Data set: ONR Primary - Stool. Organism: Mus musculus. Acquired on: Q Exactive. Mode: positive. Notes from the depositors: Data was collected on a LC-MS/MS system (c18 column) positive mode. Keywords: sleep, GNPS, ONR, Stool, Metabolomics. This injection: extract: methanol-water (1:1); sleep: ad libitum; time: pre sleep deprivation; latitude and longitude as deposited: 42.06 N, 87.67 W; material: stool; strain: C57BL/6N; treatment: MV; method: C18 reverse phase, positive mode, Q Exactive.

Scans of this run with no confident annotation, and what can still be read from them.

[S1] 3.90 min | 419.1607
57.930[511],72.045[1040] [C3H6NO+],84.081[611] [C5H10N+],102.055[546] [C4H8NO2+],132.065[3684] [C5H10NO3+],214.181[609] [C12H24NO2+],419.159[10000] [C19H28N2NaO5S+ (precursor)]
ID: Likely formula C19H28N2O5S ([M+Na]+, ion C19H28N2NaO5S+). A better scan would help confirm this.
Ranked candidates for C19H28N2O5S [M+Na]+: CC(C)(CO)C(O)C(=O)NCCC(=O)NCCSC(=O)Cc1ccccc1 (in silico) (17%); something else (83%)

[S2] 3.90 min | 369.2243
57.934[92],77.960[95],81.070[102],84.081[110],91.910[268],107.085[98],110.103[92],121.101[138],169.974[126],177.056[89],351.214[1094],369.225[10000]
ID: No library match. No confident formula. Neutral losses: H2O to 351.214. By mass alone: 121.101 C9H13+, 107.085 C8H11+, 84.081 C5H10N+, 81.070 C6H9+.

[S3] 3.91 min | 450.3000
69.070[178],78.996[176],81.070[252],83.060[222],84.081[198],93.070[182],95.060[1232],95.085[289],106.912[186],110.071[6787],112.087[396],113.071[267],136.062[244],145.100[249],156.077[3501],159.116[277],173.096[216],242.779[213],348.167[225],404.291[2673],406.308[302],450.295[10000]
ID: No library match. No confident formula. By mass alone: 156.077 C6H10N3O2+, 112.087 C5H10N3+, 110.071 C5H8N3+, 95.060 C5H7N2+. Often a marker: 110.071 (histidine immonium); isomers are possible.

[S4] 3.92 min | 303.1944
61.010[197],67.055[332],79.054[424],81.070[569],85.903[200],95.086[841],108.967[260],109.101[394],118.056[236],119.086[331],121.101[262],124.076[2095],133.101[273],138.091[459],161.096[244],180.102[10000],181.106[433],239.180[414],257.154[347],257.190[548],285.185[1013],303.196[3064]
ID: The ion is C19H27O3+. A better scan would help confirm this. Some main peaks are unassigned, so the spectrum may be mixed.

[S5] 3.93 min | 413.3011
81.070[717] [C6H9+],86.060[577] [C4H8NO+],93.070[714] [C7H9+],95.086[742] [C7H11+],107.086[792] [C8H11+],119.085[726] [C9H11+],123.044[743] [C7H7O2+],130.086[742] [C6H12NO2+],167.106[605] [C10H15O2+],170.877[640],334.237[5552] [C20H32NO3+ loss of C2H9NO2],395.291[1443] [C22H39N2O4+ loss of H2O],413.302[10000] [C22H41N2O5+ (precursor)]
ID: Ion formula probably C22H41N2O5+. A better scan would help confirm this.

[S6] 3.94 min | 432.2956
55.055[187],59.067[205],60.045[1071] [C2H6NO+],84.081[253],86.060[245],87.044[927] [C4H7O2+],91.910[225],93.069[294],95.086[236],107.085[292],109.101[280],116.070[211],120.065[1230] [C4H10NO3+],121.101[392],125.096[294],128.070[2681] [C6H10NO2+],130.088[179],146.081[10000] [C6H12NO3+],147.085[306],155.106[218],164.864[248],204.105[286],246.169[2742] [C12H24NO4+ loss of C10H18O3],293.211[340]
ID: Ion formula probably C22H42NO7+. A better scan would help confirm this.

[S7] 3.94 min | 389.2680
55.055[825] [C4H7+],81.070[854] [C6H9+],84.080[508],86.060[922],91.054[495] [C7H7+],93.070[518] [C7H9+],95.085[2866] [C7H11+],104.070[5249],107.085[703] [C8H11+],119.085[1035] [C9H11+],121.101[815] [C9H13+],131.086[712] [C10H11+],133.101[492] [C10H13+],135.117[704] [C10H15+],137.096[554] [C9H13O+],143.086[517] [C11H11+],145.102[726] [C11H13+],147.115[721],157.101[1272] [C12H13+],159.116[2499] [C12H15+],171.117[797] [C13H15+],175.111[1071] [C12H15O+],185.132[594] [C14H17+],186.045[585],197.133[1934] [C15H17+ loss of C9H20O4],199.147[627] [C15H19+ loss of C9H18O4],211.148[707] [C16H19+ loss of C8H18O4],225.163[961] [C17H21+ loss of C7H16O4],317.225[884] [C24H29+ loss of H8O4],335.233[1702],353.247[10000] [C24H33O2+ loss of 2 H2O],354.251[1050],361.127[593],371.258[9326] [C24H35O3+ loss of H2O],372.262[692],389.268[2195] [C24H37O4+ (precursor)]
ID: Ion formula probably C24H37O4+. Class: Steroids and steroid derivatives.

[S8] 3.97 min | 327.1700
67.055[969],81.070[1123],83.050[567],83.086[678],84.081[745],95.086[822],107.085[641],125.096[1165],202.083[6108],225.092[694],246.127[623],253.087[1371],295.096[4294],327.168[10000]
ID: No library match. No confident formula. By mass alone: 125.096 C8H13O+, 107.085 C8H11+, 95.086 C7H11+, 84.081 C5H10N+, 83.086 C6H11+, 83.050 C5H7O+, 81.070 C6H9+, 67.055 C5H7+.

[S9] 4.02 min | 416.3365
55.055[149] [C4H7+],60.081[323] [C3H10N+],61.922[170],69.070[237] [C5H9+],79.054[164] [C6H7+],81.070[250] [C6H9+],83.085[187] [C6H11+],84.081[160] [C5H10N+],86.060[203] [C4H8NO+],95.085[236] [C7H11+],97.101[609] [C7H13+],102.091[2649] [C5H12NO+],104.107[287] [C5H14NO+],107.085[194] [C8H11+],119.085[203] [C9H11+],130.086[157] [C6H12NO2+],159.102[244] [C8H15O3+],171.117[183] [C13H15+],253.195[175],255.174[186],330.851[167],338.346[215],416.336[10000] [C23H46NO5+ (precursor)]
ID: Ion formula probably C23H46NO5+.

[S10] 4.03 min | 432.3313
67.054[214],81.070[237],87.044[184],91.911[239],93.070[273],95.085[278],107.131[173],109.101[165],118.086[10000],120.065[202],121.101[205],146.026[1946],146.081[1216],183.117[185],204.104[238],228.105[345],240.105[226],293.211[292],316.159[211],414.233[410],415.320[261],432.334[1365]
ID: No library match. Tentative formulas, best first: C23H46NO6+ (57% of fragment height). By mass alone: 146.081 C6H12NO3+, 118.086 C5H12NO2+.

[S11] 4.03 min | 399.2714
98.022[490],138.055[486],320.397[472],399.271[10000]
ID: Ion formula probably C20H40NaO6+. A better scan would help confirm this.

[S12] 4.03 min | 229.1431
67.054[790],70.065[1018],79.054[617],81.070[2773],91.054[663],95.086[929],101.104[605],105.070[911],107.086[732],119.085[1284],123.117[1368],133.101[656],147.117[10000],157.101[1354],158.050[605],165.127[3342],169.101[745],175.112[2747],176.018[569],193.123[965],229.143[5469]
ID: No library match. No confident formula. Neutral losses: 3 H2O to 175.112, CH2O2 + H2O to 165.127. By mass alone: 165.127 C11H17O+, 123.117 C9H15+, 107.086 C8H11+, 95.086 C7H11+, 81.070 C6H9+, 79.054 C6H7+, 70.065 C4H8N+, 67.054 C5H7+.

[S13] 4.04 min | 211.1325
55.018[966] [C3H3O+ loss of C9H16O2],55.055[486] [C4H7+ loss of C8H12O3],57.034[324],67.054[2256] [C5H7+ loss of C7H12O3],69.070[1373] [C5H9+ loss of C7H10O3],71.050[416] [C4H7O+ loss of C8H12O2],79.055[1128] [C6H7+ loss of C6H12O3],81.034[345],81.070[6167] [C6H9+ loss of C6H10O3],83.049[1098] [C5H7O+ loss of C7H12O2],83.086[1292] [C6H11+ loss of C6H8O3],91.054[3188] [C7H7+ loss of C5H12O3],93.070[1318] [C7H9+ loss of C5H10O3],95.049[570] [C6H7O+ loss of C6H12O2],95.085[1727] [C7H11+ loss of C5H8O3],97.065[1511] [C6H9O+ loss of C6H10O2],105.070[3359] [C8H9+ loss of C4H10O3],107.086[1461] [C8H11+ loss of C4H8O3],109.065[1271] [C7H9O+ loss of C5H10O2],111.044[952] [C6H7O2+ loss of C6H12O],119.085[4319] [C9H11+ loss of C3H8O3],121.101[2157] [C9H13+ loss of C3H6O3],123.116[2384] [C9H15+ loss of C3H4O3],125.060[599] [C7H9O2+ loss of C5H10O],129.070[1023] [C10H9+ loss of C2H10O3],133.102[1648] [C10H13+ loss of C2H6O3],137.060[329],147.117[10000] [C11H15+ loss of CH2O2 + H2O],149.097[376],151.112[539] [C10H15O+ loss of C2H4O2],157.101[3293] [C12H13+ loss of 3 H2O],165.127[2223] [C11H17O+ loss of CH2O2],169.101[453],175.111[3650] [C12H15O+ loss of 2 H2O],193.123[1602] [C12H17O2+ loss of H2O],211.133[3428] [C12H19O3+ (precursor)]
ID: Tentatively the lipid FA 12:2;O2 (C12H20O4, [M+H-H2O]+).

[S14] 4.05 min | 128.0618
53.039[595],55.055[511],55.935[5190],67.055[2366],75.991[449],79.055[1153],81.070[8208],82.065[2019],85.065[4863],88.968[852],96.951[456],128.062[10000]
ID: Reads as inorganic or metal-containing ion. A better scan would help confirm this.

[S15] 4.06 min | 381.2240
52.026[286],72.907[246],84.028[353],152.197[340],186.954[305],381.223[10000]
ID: Ion formula probably C19H34NaO6+. Another ion of the same compound would help confirm this.

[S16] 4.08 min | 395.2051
67.055[4915] [C5H7+],79.054[2373] [C6H7+],81.070[4222] [C6H9+],83.085[2708] [C6H11+],95.086[2367] [C7H11+],97.101[7920] [C7H13+],109.101[2847] [C8H13+],125.096[10000] [C8H13O+],133.101[2797] [C10H13+],135.080[2444] [C9H11O+],141.011[1823],143.086[2517] [C11H11+],153.091[4314] [C9H13O2+],157.101[2250] [C12H13+],161.097[2664] [C11H13O+],181.100[1988] [C14H13+],189.112[4761] [C9H17O4+],197.117[2893] [C11H17O3+ loss of C10H14O4],354.857[2386],377.231[4002]
ID: Ion formula probably C21H31O7+.
